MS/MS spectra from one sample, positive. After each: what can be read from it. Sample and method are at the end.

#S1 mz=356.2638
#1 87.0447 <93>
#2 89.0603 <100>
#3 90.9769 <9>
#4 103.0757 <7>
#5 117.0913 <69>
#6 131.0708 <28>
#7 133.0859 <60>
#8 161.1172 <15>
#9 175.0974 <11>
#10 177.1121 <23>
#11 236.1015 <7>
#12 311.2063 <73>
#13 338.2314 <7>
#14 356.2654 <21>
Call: Likely formula C16H34O7 ([M+NH4]+, ion C16H38NO7+). Retention 4.3 min.
Peak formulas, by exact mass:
  87.0447 = C4H7O2+
  89.0603 = C4H9O2+
  103.0757 = C5H11O2+
  117.0913 = C6H13O2+
  131.0708 = C6H11O3+
  133.0859 = C6H13O3+
  161.1172 = C8H17O3+
  175.0974 = C8H15O4+
  177.1121 = C8H17O4+
  311.2063 = C14H31O7+
  356.2654 = precursor

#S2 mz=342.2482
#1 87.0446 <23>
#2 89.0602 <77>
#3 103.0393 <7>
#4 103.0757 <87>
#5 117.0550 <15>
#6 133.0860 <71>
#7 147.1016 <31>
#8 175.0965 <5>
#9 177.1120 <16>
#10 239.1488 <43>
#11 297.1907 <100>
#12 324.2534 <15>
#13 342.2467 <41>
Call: Likely formula C15H32O7 ([M+NH4]+, ion C15H36NO7+). Retention 3.7 min.
Peak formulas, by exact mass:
  87.0446 = C4H7O2+
  89.0602 = C4H9O2+
  103.0393 = C4H7O3+
  103.0757 = C5H11O2+
  117.0550 = C5H9O3+
  133.0860 = C6H13O3+
  147.1016 = C7H15O3+
  175.0965 = C8H15O4+
  177.1120 = C8H17O4+
  239.1488 = C10H23O6+
  297.1907 = C13H29O7+
  342.2467 = precursor

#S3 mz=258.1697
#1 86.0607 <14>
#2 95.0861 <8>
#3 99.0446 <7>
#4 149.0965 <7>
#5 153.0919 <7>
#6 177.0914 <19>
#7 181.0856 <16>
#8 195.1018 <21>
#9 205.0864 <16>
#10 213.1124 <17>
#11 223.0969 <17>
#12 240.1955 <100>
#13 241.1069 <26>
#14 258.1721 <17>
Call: Best ion formula, uncertain: C13H24NO4+. This spectrum alone may not be enough to confirm it. Retention 3.8 min.

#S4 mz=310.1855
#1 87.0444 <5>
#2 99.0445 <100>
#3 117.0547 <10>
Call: Best ion formula, uncertain: C13H28NO7+. Another ion of the same compound would help confirm this. Retention 4.1 min.
Peak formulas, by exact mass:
  87.0444 = C4H7O2+
  99.0445 = C5H7O2+
  117.0547 = C5H9O3+

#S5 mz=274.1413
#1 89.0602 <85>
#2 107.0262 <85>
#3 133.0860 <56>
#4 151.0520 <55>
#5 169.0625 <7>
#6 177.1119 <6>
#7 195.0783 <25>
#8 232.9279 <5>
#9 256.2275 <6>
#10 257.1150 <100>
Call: Likely 2-[2-[2-[2-(2-chloroethoxy)ethoxy]ethoxy]ethoxy]ethanol, OCCOCCOCCOCCOCCCl (C10H21ClO5, [M+NH4]+). Retention 4.1 min.
Peak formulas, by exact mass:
  89.0602 = C4H9O2+ (*CCOCCO)
  107.0262 = C4H8ClO+ (*CCOCCCl)
  133.0860 = C6H13O3+ (*CCOCCOCCO)
  169.0625 = C6H14ClO3+ (*OCCOCCOCCCl)
  177.1119 = C8H17O4+ (*CCOCCOCCOCCO)
  195.0783 = C8H16ClO3+ (*CCOCCOCCOCCCl)
  257.1150 = C10H22ClO5+
Possible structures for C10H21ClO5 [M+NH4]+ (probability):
  2-[2-[2-[2-(2-chloroethoxy)ethoxy]ethoxy]ethoxy]ethanol, OCCOCCOCCOCCOCCCl: 71%
  none of these: 29%

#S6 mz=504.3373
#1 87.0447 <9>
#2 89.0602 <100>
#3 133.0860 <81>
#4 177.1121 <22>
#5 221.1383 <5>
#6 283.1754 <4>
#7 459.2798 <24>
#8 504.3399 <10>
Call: [M+NH4]+ of C22H46O11; best candidate, uncertain: CCOCCOCCOCCOCCOCCOCCOCCOCCOCCOCCO. Likely class: Organooxygen compounds. Retention 4.0 min.
Peak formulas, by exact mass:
  87.0447 = C4H7O2+
  89.0602 = C4H9O2+
  133.0860 = C6H13O3+
  177.1121 = C8H17O4+
  221.1383 = C10H21O5+
  283.1754 = C12H27O7+
  504.3399 = precursor
Possible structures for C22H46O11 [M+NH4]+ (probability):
  CCOCCOCCOCCOCCOCCOCCOCCOCCOCCOCCO: 64%
  OCCOCCOCCOCCOCCCCOCCOCCOCCOCCOCCO: 3%
  none of these: 33%

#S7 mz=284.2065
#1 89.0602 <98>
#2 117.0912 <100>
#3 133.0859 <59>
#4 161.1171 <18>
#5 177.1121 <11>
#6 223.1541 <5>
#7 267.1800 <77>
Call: [M+NH4]+ of C12H26O6; best candidate, uncertain: 3,6,9,12,15-Pentaoxaheptadecan-1-ol, CCOCCOCCOCCOCCOCCO. Likely class: Organooxygen compounds. Retention 4.0 min.
Peak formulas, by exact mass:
  89.0602 = C4H9O2+
  117.0912 = C6H13O2+
  133.0859 = C6H13O3+
  223.1541 = C10H23O5+
  267.1800 = C12H27O6+
Possible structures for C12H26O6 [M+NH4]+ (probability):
  3,6,9,12,15-Pentaoxaheptadecan-1-ol, CCOCCOCCOCCOCCOCCO: 60%
  none of these: 40%

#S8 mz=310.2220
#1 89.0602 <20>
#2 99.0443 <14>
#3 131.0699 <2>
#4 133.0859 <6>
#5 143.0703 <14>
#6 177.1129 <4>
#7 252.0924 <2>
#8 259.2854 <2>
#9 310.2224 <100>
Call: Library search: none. Formula candidates: C14H32NO6+ 0.82. Under C14H32NO6+: assigned ions: 177.1129 C8H17O4+, 143.0703 C7H11O3+, 133.0859 C6H13O3+, 131.0699 C6H11O3+, 99.0443 C5H7O2+, 89.0602 C4H9O2+. Retention 3.6 min.

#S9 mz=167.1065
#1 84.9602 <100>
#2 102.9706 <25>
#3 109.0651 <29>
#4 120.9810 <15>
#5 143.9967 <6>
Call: Best ion formula, uncertain: C10H15O2+. Some main peaks are unassigned, so the spectrum may be mixed. Retention 3.9 min.

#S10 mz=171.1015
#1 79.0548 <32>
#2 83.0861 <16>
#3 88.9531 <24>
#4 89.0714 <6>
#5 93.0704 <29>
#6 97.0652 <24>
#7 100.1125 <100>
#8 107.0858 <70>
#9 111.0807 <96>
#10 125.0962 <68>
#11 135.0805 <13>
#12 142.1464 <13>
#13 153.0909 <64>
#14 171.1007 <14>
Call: Likely formula C9H14O3 ([M+H]+, ion C9H15O3+). Retention 4.2 min.
Peak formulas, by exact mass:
  79.0548 = C6H7+
  83.0861 = C6H11+
  93.0704 = C7H9+
  97.0652 = C6H9O+
  107.0858 = C8H11+
  111.0807 = C7H11O+
  125.0962 = C8H13O+
  135.0805 = C9H11O+
  153.0909 = C9H13O2+
  171.1007 = precursor

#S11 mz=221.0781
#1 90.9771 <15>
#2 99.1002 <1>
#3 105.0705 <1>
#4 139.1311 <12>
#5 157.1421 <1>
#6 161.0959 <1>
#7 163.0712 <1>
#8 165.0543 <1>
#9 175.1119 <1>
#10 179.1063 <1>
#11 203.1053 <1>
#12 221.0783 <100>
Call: The ion is C10H14NaO4+. Another ion of the same compound would help confirm this. Retention 3.5 min.

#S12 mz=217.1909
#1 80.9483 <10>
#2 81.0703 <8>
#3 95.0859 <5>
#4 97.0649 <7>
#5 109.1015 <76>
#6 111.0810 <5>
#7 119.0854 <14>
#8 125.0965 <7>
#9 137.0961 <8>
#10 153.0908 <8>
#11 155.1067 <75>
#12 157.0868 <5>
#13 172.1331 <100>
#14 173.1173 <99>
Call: The ion at 109.1015 would be the monomer if this is a proton-bound dimer. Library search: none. No formula scored well. Losses from the precursor: C2H7N to 172.1331. By mass alone: 172.1331 C9H18NO2+. Retention 4.2 min.

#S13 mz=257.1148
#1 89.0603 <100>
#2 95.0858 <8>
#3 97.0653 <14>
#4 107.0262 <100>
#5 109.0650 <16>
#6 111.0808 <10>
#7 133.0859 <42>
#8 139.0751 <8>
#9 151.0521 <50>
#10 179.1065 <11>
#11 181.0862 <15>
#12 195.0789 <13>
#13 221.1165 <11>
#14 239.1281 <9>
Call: [M+H]+ of C10H21ClO5; best candidate, uncertain: 2-[2-[2-[2-(2-chloroethoxy)ethoxy]ethoxy]ethoxy]ethanol, OCCOCCOCCOCCOCCCl. Retention 4.1 min.
Peak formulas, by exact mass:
  89.0603 = C4H9O2+
  95.0858 = C7H11+
  97.0653 = C6H9O+
  107.0262 = C4H8ClO+
  109.0650 = C7H9O+
  111.0808 = C7H11O+
  133.0859 = C6H13O3+
  139.0751 = C8H11O2+
  151.0521 = C6H12ClO2+
  195.0789 = C8H16ClO3+
Possible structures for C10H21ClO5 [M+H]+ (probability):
  2-[2-[2-[2-(2-chloroethoxy)ethoxy]ethoxy]ethoxy]ethanol, OCCOCCOCCOCCOCCCl: 61%
  none of these: 39%

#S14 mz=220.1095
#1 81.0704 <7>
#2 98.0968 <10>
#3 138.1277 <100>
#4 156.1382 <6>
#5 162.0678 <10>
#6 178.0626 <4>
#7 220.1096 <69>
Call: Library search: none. Formula candidates: C9H19NO3P+ 0.17. By mass alone: 138.1277 C9H16N+, 98.0968 C6H12N+, 81.0704 C6H9+. Retention 3.6 min.

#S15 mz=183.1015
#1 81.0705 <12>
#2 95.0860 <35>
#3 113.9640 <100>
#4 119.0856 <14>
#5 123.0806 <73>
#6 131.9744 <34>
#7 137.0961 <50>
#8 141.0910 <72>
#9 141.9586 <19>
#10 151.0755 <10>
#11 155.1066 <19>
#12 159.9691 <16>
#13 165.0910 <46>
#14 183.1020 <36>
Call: The ion is C10H15O3+. Retention 4.3 min.
Peak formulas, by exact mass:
  81.0705 = C6H9+
  95.0860 = C7H11+
  119.0856 = C9H11+
  123.0806 = C8H11O+
  137.0961 = C9H13O+
  141.0910 = C8H13O2+
  151.0755 = C9H11O2+
  155.1066 = C9H15O2+
  165.0910 = C10H13O2+
  183.1020 = precursor

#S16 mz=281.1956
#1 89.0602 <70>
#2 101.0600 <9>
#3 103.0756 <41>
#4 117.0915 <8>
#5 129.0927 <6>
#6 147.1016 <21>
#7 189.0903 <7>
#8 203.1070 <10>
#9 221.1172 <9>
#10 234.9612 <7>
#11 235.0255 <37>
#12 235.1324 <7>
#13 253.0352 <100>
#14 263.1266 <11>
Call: Best ion formula, uncertain: C13H29O6+. This spectrum alone may not be enough to confirm it. Retention 4.3 min.

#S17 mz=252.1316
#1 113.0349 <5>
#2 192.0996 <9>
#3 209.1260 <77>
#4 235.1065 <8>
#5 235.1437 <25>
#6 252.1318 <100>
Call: Best ion formula, uncertain: C10H19N3NaO3+. Retention 3.8 min.
Peak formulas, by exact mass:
  113.0349 = C4H5N2O2+
  192.0996 = C9H15NNaO2+
  209.1260 = C9H18N2NaO2+
  235.1065 = C10H16N2NaO3+
  252.1318 = precursor

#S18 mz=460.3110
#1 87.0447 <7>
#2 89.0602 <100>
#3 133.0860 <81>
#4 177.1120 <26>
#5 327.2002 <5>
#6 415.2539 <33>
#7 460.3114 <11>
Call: [M+NH4]+ of C20H42O10; best candidate, uncertain: PEG-10EO, CCOCCOCCOCCOCCOCCOCCOCCOCCOCCO. Retention 3.7 min.
Peak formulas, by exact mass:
  87.0447 = C4H7O2+
  89.0602 = C4H9O2+
  133.0860 = C6H13O3+
  177.1120 = C8H17O4+
  415.2539 = C18H39O10+
  460.3114 = precursor
Possible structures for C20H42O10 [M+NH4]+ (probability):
  PEG-10EO, CCOCCOCCOCCOCCOCCOCCOCCOCCOCCO: 55%
  none of these: 45%

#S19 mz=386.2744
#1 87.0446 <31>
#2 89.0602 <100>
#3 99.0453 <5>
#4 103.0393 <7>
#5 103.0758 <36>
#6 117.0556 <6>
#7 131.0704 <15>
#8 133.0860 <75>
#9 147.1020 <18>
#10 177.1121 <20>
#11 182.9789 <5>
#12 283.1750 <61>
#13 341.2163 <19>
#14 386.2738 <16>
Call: Best ion formula, uncertain: C17H40NO8+. Retention 4.0 min.
Peak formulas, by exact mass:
  87.0446 = C4H7O2+
  89.0602 = C4H9O2+
  99.0453 = C5H7O2+
  103.0393 = C4H7O3+
  103.0758 = C5H11O2+
  117.0556 = C5H9O3+
  131.0704 = C6H11O3+
  133.0860 = C6H13O3+
  147.1020 = C7H15O3+
  177.1121 = C8H17O4+
  283.1750 = C12H27O7+
  386.2738 = precursor

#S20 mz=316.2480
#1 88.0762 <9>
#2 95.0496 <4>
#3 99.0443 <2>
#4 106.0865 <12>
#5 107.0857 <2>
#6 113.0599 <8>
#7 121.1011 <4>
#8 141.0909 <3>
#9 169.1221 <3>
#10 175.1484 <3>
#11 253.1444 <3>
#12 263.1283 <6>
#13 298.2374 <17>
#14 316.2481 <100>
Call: The ion is C17H34NO4+. Retention 4.3 min.
Peak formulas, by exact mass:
  88.0762 = C4H10NO+
  95.0496 = C6H7O+
  99.0443 = C5H7O2+
  106.0865 = C4H12NO2+
  107.0857 = C8H11+
  113.0599 = C6H9O2+
  141.0909 = C8H13O2+
  169.1221 = C10H17O2+
  316.2481 = precursor

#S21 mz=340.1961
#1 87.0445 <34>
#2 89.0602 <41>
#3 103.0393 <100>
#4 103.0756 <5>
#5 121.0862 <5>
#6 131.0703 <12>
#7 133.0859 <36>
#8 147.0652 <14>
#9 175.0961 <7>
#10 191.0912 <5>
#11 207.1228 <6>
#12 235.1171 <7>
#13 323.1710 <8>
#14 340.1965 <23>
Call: [M+NH4]+ of C14H26O8; best candidate, uncertain: 1,4,7,10,13,16,19-heptaoxacyclohenicosan-2-one, O=C1COCCOCCOCCOCCOCCOCCO1. Retention 4.1 min.
Peak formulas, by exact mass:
  87.0445 = C4H7O2+
  89.0602 = C4H9O2+
  103.0393 = C4H7O3+
  103.0756 = C5H11O2+
  131.0703 = C6H11O3+
  133.0859 = C6H13O3+
  147.0652 = C6H11O4+
  175.0961 = C8H15O4+
  191.0912 = C8H15O5+
  207.1228 = C9H19O5+
  323.1710 = C14H27O8+
  340.1965 = precursor
Possible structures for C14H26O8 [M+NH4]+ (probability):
  1,4,7,10,13,16,19-heptaoxacyclohenicosan-2-one, O=C1COCCOCCOCCOCCOCCOCCO1: 64%
  none of these: 36%

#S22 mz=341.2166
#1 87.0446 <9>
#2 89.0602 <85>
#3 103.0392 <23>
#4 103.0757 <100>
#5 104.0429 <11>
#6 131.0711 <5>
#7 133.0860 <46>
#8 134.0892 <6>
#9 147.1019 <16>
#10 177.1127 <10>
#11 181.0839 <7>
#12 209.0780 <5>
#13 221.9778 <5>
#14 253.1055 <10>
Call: [M+H]+ of C15H32O8; best candidate, uncertain: COCCOCCOCCOCCOCCOCCOCCO. Likely class: Organooxygen compounds. Retention 4.0 min.
Peak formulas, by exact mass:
  87.0446 = C4H7O2+
  89.0602 = C4H9O2+
  103.0392 = C4H7O3+
  103.0757 = C5H11O2+
  131.0711 = C6H11O3+
  133.0860 = C6H13O3+
  147.1019 = C7H15O3+
  177.1127 = C8H17O4+
Possible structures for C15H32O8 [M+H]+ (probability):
  COCCOCCOCCOCCOCCOCCOCCO: 68%
  none of these: 32%

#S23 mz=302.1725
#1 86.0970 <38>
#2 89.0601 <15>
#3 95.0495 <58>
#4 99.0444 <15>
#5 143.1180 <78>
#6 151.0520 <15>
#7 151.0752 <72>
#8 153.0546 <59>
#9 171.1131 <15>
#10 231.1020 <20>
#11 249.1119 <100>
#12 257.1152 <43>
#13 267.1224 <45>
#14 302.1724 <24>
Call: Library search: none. No formula scored well. Losses from the precursor: C2H7N to 257.1152. By mass alone: 171.1131 C8H15N2O2+, 153.0546 C8H9O3+, 143.1180 C7H15N2O+, 99.0444 C5H7O2+, 95.0495 C6H7O+, 89.0601 C4H9O2+, 86.0970 C5H12N+. Retention 4.0 min.

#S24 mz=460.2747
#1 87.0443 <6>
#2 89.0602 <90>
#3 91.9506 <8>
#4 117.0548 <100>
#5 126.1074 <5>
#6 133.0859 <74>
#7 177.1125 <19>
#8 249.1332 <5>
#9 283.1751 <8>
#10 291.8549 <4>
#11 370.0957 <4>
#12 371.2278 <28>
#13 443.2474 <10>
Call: Likely COC(=O)COCCOCCOCCOCCOCCOCCOCCOCCO (C19H38O11, [M+NH4]+). Retention 4.3 min.
Peak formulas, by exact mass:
  87.0443 = C4H7O2+
  89.0602 = C4H9O2+ (*CCOCCO)
  117.0548 = C5H9O3+
  133.0859 = C6H13O3+ (*CCOCCOCCO)
  177.1125 = C8H17O4+ (*CCOCCOCCOCCO)
  249.1332 = C11H21O6+
  283.1751 = C12H27O7+
  371.2278 = C16H35O9+
Possible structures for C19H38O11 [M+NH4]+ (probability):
  COC(=O)COCCOCCOCCOCCOCCOCCOCCOCCO: 72%
  O=C(O)CCOCCOCCOCCOCCOCCOCCOCCOCCO: 5%
  none of these: 23%

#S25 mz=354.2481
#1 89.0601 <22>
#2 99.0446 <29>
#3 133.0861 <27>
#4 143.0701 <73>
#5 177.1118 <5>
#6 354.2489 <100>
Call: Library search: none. No formula scored well. By mass alone: 133.0861 C6H13O3+, 99.0446 C5H7O2+, 89.0601 C4H9O2+. Retention 4.1 min.

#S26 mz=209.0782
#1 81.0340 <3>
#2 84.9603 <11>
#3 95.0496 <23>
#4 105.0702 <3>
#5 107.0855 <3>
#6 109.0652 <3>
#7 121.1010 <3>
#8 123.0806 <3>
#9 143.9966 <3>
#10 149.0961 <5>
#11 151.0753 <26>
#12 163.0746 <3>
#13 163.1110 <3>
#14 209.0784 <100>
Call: Best ion formula, uncertain: C9H14NaO4+. Retention 3.9 min.
Peak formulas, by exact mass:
  81.0340 = C5H5O+
  95.0496 = C6H7O+
  105.0702 = C8H9+
  107.0855 = C8H11+
  109.0652 = C7H9O+
  123.0806 = C8H11O+
  151.0753 = C9H11O2+
  209.0784 = precursor

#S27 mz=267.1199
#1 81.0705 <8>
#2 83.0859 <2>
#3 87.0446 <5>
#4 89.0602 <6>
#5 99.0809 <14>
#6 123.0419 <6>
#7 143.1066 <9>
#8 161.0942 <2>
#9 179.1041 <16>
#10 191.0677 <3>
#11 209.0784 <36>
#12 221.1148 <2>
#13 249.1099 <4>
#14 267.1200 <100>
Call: Likely formula C12H20O5 ([M+Na]+, ion C12H20NaO5+). Retention 3.8 min.
Peak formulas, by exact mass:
  81.0705 = C6H9+
  83.0859 = C6H11+
  87.0446 = C4H7O2+
  89.0602 = C4H9O2+
  99.0809 = C6H11O+
  123.0419 = C5H8NaO2+
  143.1066 = C8H15O2+
  161.0942 = C9H14NaO+
  179.1041 = C9H16NaO2+
  191.0677 = C9H12NaO3+
  209.0784 = C9H14NaO4+
  221.1148 = C11H18NaO3+
  249.1099 = C12H18NaO4+
  267.1200 = precursor

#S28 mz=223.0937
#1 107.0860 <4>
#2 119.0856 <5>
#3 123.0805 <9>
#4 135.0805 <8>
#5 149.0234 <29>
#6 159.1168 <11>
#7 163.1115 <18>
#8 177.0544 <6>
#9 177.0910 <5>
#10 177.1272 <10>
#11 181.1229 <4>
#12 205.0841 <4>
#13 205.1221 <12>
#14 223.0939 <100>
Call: Best ion formula, uncertain: C10H16NaO4+. Retention 4.3 min.

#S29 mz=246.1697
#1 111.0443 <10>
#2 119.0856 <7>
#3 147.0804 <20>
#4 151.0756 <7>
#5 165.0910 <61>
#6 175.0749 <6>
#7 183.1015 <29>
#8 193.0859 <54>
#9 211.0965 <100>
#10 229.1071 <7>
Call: Best ion formula, uncertain: C12H24NO4+. This spectrum alone may not be enough to confirm it. Some main peaks are unassigned, so the spectrum may be mixed. Retention 3.8 min.

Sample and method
MS platform: Q Exactive
Run type: blank
Project: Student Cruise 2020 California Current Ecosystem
